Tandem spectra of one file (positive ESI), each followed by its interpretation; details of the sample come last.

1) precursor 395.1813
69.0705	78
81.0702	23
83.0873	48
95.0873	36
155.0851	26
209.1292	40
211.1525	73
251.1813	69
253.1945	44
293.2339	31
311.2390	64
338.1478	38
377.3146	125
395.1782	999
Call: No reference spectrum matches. Formula: undetermined. By mass alone: 95.0873 C7H11+, 83.0873 C6H11+, 81.0702 C6H9+, 69.0705 C5H9+. RT = 9.5 min

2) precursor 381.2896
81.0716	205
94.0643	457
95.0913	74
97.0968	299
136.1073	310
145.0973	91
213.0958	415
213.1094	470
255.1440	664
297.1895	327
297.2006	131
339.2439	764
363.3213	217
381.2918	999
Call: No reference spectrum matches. Formula: undetermined. Losses from the precursor: C3H6 to 339.2439. By mass alone: 81.0716 C6H9+. RT = 9.6 min

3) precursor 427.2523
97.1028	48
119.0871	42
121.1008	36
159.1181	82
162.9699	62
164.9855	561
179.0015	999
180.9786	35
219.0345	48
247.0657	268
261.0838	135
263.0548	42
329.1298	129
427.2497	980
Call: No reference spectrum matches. Tentative formulas, best first: C23H39O5S+, score 0.20. RT = 9.6 min

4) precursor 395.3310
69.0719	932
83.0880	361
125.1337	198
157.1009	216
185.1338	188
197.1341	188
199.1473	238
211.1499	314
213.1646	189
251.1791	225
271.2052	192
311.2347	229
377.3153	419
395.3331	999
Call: Ion C28H43O+, likely [M+H]+ of C28H42O; structure open. Estimated probability 0.74. RT = 9.5 min.
Peaks:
125.1337 = C9H17+
157.1009 = C12H13+
185.1338 = C14H17+
197.1341 = C15H17+ (loss of C13H26O)
199.1473 = C15H19+ (loss of C13H24O)
211.1499 = C16H19+ (loss of C12H24O)
213.1646 = C16H21+ (loss of C12H22O)
251.1791 = C19H23+ (loss of C9H20O)
271.2052 = C19H27O+ (loss of C9H16)
311.2347 = C22H31O+ (loss of C6H12)
395.3331 = C28H43O+ (precursor)
Candidates, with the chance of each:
CC(C)C(C)C=CC(C)C1CC=C2C3=C(CCC21C)C1(C)CCC(O)CC1=CC3 as [M+H]+ 0.34
Cerevisterol, CC(C)C(C)C=CC(C)C1CCC2C3=CC(O)C4(O)CC(O)CCC4(C)C3CCC21C as [M+H-2H2O]+ 0.14
not listed 0.52

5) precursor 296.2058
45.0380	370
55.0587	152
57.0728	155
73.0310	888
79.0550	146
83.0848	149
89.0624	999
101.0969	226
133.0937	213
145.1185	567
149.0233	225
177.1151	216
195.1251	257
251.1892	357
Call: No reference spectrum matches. Formula: undetermined. By mass alone: 83.0848 C6H11+, 79.0550 C6H7+. RT = 9.6 min

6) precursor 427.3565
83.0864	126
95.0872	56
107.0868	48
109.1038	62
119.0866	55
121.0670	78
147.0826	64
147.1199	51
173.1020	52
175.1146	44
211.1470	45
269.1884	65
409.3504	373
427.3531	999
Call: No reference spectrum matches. Tentative formulas, best first: C29H47O2+, score 0.74. Assuming C29H47O2+: peaks explained: 409.3504 C29H45O+, 269.1884 C19H25O+, 211.1470 C16H19+, 119.0866 C9H11+, 107.0868 C8H11+, 95.0872 C7H11+, 83.0864 C6H11+. RT = 9.5 min

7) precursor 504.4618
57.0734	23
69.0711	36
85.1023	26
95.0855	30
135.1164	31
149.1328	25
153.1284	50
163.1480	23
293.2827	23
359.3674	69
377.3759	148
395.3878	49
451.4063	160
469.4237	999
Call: Ion C29H62NO5+, likely [M+NH4]+ of C29H58O5; structure open. Likely class: Fatty Acyls. Estimated probability 0.96. RT = 9.6 min.
Peaks:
153.1284 = C10H17O+
359.3674 = C26H47+ (loss of C3H15NO5)
377.3759 = C26H49O+ (loss of C3H13NO4)
395.3878 = C26H51O2+ (loss of C3H11NO3)
469.4237 = C29H57O4+ (loss of H2O + NH3)

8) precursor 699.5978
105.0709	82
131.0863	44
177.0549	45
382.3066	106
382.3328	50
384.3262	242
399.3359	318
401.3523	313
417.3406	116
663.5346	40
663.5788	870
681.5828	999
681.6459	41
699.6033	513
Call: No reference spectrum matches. Formula: undetermined. Losses from the precursor: 2 H2O to 663.5788. By mass alone: 105.0709 C8H9+. RT = 9.6 min

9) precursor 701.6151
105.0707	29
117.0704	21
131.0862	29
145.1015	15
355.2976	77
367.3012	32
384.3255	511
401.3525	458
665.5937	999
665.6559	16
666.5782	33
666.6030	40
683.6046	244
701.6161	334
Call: Tentatively CCCCCCC(O)CCCCCCCCCCC(=O)NCc1cccc(CNC(=O)CCCCCCCCCCC(O)CCCCCC)c1 or a related isomer (C44H80N2O4, [M+H]+). Likely class: Fatty Acyls. Estimated probability 0.55. RT = 9.5 min.
Peaks:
384.3255 = C26H42NO+
401.3525 = C26H45N2O+
665.5937 = C44H77N2O2+ (loss of 2 H2O)
683.6046 = C44H79N2O3+ (loss of H2O)
701.6161 = C44H81N2O4+ (precursor)
Candidates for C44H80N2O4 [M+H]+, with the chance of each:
CCCCCCC(O)CCCCCCCCCCC(=O)NCc1cccc(CNC(=O)CCCCCCCCCCC(O)CCCCCC)c1 0.55
CCCCCCC(O)CCCCCCCCCCC(=O)NCc1ccc(CNC(=O)CCCCCCCCCCC(O)CCCCCC)cc1 0.05
not listed 0.40

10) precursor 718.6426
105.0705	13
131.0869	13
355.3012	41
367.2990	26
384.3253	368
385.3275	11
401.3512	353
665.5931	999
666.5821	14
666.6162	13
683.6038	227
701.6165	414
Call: Ion C44H84N3O4+, likely [M+NH4]+ of C44H80N2O4; structure open. Estimated probability 0.72. RT = 9.5 min.
Peaks:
355.3012 = C25H39O+
401.3512 = C26H45N2O+
665.5931 = C44H77N2O2+ (loss of 2 H2O + NH3)
683.6038 = C44H79N2O3+ (loss of H2O + NH3)
701.6165 = C44H81N2O4+ (loss of NH3)
Candidates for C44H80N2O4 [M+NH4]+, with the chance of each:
CCCCCCC(O)CCCCCCCCCCC(=O)NCc1cccc(CNC(=O)CCCCCCCCCCC(O)CCCCCC)c1 0.30
CCCCCCC(O)CCCCCCCCCCC(=O)NCc1ccc(CNC(=O)CCCCCCCCCCC(O)CCCCCC)cc1 0.08
not listed 0.62

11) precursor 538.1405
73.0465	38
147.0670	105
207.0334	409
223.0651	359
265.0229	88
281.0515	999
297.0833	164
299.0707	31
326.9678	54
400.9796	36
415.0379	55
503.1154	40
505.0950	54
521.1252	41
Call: Likely siloxane background ion. Estimated probability 0.95. RT = 9.5 min

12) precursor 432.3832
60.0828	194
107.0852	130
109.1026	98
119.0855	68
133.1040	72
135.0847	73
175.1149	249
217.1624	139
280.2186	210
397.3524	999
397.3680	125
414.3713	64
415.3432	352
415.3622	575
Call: Ion formula probably C28H50NO2+. RT = 9.6 min

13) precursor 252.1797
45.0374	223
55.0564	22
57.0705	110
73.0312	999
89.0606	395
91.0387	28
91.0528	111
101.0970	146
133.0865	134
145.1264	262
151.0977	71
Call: Composition C11H26NO5+; not identified further. Much of the strong signal is not assigned to this ion. RT = 9.6 min

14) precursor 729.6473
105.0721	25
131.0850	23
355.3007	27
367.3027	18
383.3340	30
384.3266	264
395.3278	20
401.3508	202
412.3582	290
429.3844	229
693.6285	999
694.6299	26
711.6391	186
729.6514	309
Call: Ion C46H85N2O4+, likely [M+H]+ of C46H84N2O4; structure open. Estimated probability 0.72. RT = 9.5 min.
Peaks:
384.3266 = C26H42NO+
412.3582 = C28H46NO+
429.3844 = C28H49N2O+
693.6285 = C46H81N2O2+ (loss of 2 H2O)
711.6391 = C46H83N2O3+ (loss of H2O)
729.6514 = C46H85N2O4+ (precursor)

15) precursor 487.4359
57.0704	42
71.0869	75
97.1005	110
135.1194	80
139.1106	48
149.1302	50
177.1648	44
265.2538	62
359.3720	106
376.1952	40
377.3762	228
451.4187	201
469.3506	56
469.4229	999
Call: Probably MG 26:0;O, C29H58O5, as [M+H]+. Estimated probability 0.81. RT = 9.6 min.
Peaks:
57.0704 = C4H9+
71.0869 = C5H11+
97.1005 = C7H13+
139.1106 = C9H15O+
177.1648 = C13H21+
265.2538 = C18H33O+
377.3762 = C26H49O+ (loss of C3H10O4)
451.4187 = C29H55O3+ (loss of 2 H2O)
469.4229 = C29H57O4+ (loss of H2O)

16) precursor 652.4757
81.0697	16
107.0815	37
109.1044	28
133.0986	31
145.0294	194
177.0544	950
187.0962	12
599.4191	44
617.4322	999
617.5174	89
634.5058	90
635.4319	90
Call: Composition C37H66NO8+; not identified further. Estimated probability 1.00. RT = 9.6 min.
Peaks:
145.0294 = C9H5O2+
177.0544 = C10H9O3+

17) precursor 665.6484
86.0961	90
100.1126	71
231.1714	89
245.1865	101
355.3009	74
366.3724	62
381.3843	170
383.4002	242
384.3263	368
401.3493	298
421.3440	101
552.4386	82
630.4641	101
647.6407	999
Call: Ion C42H85N2O3+, likely [M+H]+ of C42H84N2O3; structure open. Estimated probability 0.78. RT = 9.5 min.
Peaks:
86.0961 = C5H12N+
100.1126 = C6H14N+
231.1714 = C11H23N2O3+
245.1865 = C12H25N2O3+
355.3009 = C25H39O+
366.3724 = C24H48NO+
381.3843 = C24H49N2O+
383.4002 = C24H51N2O+
647.6407 = C42H83N2O2+ (loss of H2O)
Candidates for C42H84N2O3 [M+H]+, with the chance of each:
CCCCCCCCCCCCCCCCCC(=O)NCCCCCCNC(=O)CCCCCCCCCCC(O)CCCCCC (in silico) 0.08
CCCCCCCCCCCCCCCCCC(=O)NCCCCCCNC(=O)CC(O)CCCCCCCCCCCCCCC (in silico) 0.05
not listed 0.87

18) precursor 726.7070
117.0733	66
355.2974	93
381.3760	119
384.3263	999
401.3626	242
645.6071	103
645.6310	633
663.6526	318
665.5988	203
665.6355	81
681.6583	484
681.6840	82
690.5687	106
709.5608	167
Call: Ion formula probably C44H92N3O4+. This ion alone may not settle the call. Estimated probability 0.89. RT = 9.6 min.
Peaks:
381.3760 = C25H49O2+
401.3626 = C24H49O4+
645.6310 = C42H81N2O2+ (loss of C2H11NO2)
681.6583 = C42H85N2O4+ (loss of C2H7N)
681.6840 = C43H89N2O3+ (loss of CH3NO)

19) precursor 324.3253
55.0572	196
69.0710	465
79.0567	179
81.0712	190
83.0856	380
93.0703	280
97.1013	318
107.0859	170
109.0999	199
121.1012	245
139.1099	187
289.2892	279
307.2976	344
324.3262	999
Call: Probably FA 21:1 amide, C21H41NO, as [M+H]+. Estimated probability 0.73. RT = 9.6 min.
Peaks:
69.0710 = C5H9+
81.0712 = C6H9+
83.0856 = C6H11+
93.0703 = C7H9+
97.1013 = C7H13+
107.0859 = C8H11+
109.0999 = C8H13+
121.1012 = C9H13+
289.2892 = C21H37+ (loss of H2O + NH3)
307.2976 = C21H39O+ (loss of NH3)
324.3262 = C21H42NO+ (precursor)

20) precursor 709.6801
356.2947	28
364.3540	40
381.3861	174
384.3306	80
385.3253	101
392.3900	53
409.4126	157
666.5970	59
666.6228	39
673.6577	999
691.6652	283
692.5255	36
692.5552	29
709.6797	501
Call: Ion C44H89N2O4+, likely [M+H]+ of C44H88N2O4; structure open. Likely class: Fatty Acyls. Estimated probability 0.89. RT = 9.5 min.
Peaks:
381.3861 = C24H49N2O+
384.3306 = C26H42NO+
392.3900 = C26H50NO+
409.4126 = C26H53N2O+
673.6577 = C44H85N2O2+ (loss of 2 H2O)
709.6797 = C44H89N2O4+ (precursor)
Candidates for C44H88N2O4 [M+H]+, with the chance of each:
CCCCCCC(O)CCCCCCCCCCC(=O)NCCCCCCCCNC(=O)CCCCCCCCCCC(O)CCCCCC (in silico) 0.13
2-hydroxy-N-[4-(2-hydroxyicosanoylamino)butyl]icosanamide, CCCCCCCCCCCCCCCCCCC(O)C(=O)NCCCCNC(=O)C(O)CCCCCCCCCCCCCCCCCC 0.04
CCCCCCCCC(O)CCCCCCCCCCC(=O)NCCCCCCNC(=O)CCCCCCCCCCC(O)CCCCCC (in silico) 0.03
not listed 0.80

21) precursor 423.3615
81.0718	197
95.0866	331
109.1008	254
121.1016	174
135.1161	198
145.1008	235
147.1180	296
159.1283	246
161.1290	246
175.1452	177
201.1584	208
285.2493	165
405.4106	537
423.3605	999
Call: Composition C30H47O+; not identified further. Estimated probability 0.94. RT = 9.5 min.
Peaks:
95.0866 = C7H11+
109.1008 = C8H13+
121.1016 = C9H13+
135.1161 = C10H15+
145.1008 = C11H13+
147.1180 = C11H15+
423.3605 = C30H47O+ (precursor)

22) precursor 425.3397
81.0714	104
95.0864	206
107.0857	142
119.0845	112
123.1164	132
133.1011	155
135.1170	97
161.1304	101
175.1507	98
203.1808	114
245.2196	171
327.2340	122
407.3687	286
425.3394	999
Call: Composition C29H45O2+; not identified further. This scan alone may not settle the call. Estimated probability 0.97. RT = 9.6 min.
Peaks:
81.0714 = C6H9+
95.0864 = C7H11+
107.0857 = C8H11+
119.0845 = C9H11+
123.1164 = C9H15+
133.1011 = C10H13+
135.1170 = C10H15+
203.1808 = C15H23+
327.2340 = C22H31O2+ (loss of C7H14)
425.3394 = C29H45O2+ (precursor)

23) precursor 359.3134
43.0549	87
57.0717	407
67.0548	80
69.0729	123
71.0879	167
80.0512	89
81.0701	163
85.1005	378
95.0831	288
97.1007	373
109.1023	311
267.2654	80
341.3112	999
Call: Probably MG 18:0, C21H42O4, as [M+H]+. Estimated probability 0.74. RT = 9.5 min.
Peaks:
43.0549 = C3H7+
57.0717 = C4H9+
67.0548 = C5H7+
81.0701 = C6H9+
85.1005 = C6H13+
97.1007 = C7H13+
109.1023 = C8H13+

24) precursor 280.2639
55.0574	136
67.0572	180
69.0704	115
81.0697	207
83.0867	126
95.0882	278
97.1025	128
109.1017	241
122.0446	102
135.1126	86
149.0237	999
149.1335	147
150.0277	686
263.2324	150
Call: Composition C18H34NO+; not identified further. This scan alone may not settle the call. Much of the strong signal is not assigned to this ion. RT = 9.6 min

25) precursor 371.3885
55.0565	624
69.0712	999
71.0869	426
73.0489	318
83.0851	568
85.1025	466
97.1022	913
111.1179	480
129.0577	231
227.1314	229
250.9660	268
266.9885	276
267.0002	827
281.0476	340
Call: Ion C24H51O2+, likely [M+H]+ of C24H50O2; structure open. Estimated probability 0.76. RT = 9.6 min.
Peaks:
69.0712 = C5H9+
71.0869 = C5H11+
83.0851 = C6H11+
85.1025 = C6H13+
97.1022 = C7H13+
111.1179 = C8H15+
Candidates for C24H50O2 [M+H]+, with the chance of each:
tetracosane-1,14-diol, CCCCCCCCCCC(O)CCCCCCCCCCCCCO 0.08
tetracosane-1,15-diol, CCCCCCCCCC(O)CCCCCCCCCCCCCCO 0.05
1,24-Tetracosanediol, OCCCCCCCCCCCCCCCCCCCCCCCCO 0.04
tetracosane-1,12-diol, CCCCCCCCCCCCC(O)CCCCCCCCCCCO 0.04
not listed 0.79

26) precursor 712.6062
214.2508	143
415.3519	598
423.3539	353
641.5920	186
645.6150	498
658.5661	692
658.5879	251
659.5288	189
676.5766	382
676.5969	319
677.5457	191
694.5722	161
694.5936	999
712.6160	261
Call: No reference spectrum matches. Formula: undetermined. Losses from the precursor: H2O to 694.5936. RT = 9.6 min

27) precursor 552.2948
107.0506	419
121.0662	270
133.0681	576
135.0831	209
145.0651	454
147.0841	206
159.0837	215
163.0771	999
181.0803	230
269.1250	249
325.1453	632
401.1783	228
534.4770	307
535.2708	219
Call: Ion formula probably C32H42NO7+. Estimated probability 0.80. RT = 9.5 min.
Peaks:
107.0506 = C7H7O+
121.0662 = C8H9O+
145.0651 = C10H9O+
163.0771 = C10H11O2+
325.1453 = C20H21O4+
535.2708 = C32H39O7+ (loss of NH3)

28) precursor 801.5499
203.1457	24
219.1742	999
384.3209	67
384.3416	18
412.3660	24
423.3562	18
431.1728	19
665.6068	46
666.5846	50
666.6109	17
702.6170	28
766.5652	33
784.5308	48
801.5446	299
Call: Tentatively Irganox 3114, CC(C)(C)c1cc(Cn2c(=O)n(Cc3cc(C(C)(C)C)c(O)c(C(C)(C)C)c3)c(=O)n(Cc3cc(C(C)(C)C)c(O)c(C(C)(C)C)c3)c2=O)cc(C(C)(C)C)c1O or a related isomer (C48H69N3O6, [M+NH4]+). Estimated probability 0.69. RT = 9.5 min.
Peaks:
219.1742 = C15H23O+
384.3209 = C21H42N3O3+
784.5308 = C48H70N3O6+ (loss of NH3)
801.5446 = C48H73N4O6+ (precursor)
Candidates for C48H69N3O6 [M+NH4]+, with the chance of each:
Irganox 3114, CC(C)(C)c1cc(Cn2c(=O)n(Cc3cc(C(C)(C)C)c(O)c(C(C)(C)C)c3)c(=O)n(Cc3cc(C(C)(C)C)c(O)c(C(C)(C)C)c3)c2=O)cc(C(C)(C)C)c1O 0.42
not listed 0.58

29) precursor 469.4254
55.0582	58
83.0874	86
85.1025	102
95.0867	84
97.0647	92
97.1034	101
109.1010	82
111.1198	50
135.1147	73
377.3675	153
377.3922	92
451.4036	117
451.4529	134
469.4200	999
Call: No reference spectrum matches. Formula: undetermined. By mass alone: 95.0867 C7H11+, 85.1025 C6H13+. RT = 9.6 min

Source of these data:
Source given for the study: unidentified soil organisms
MS platform: TripleTOF 5600
Method: positive mode, TripleTOF 5600
Material: soil
Project: Nitrogen deposition soil samples
Tags: untargeted soil metabolomics
Repository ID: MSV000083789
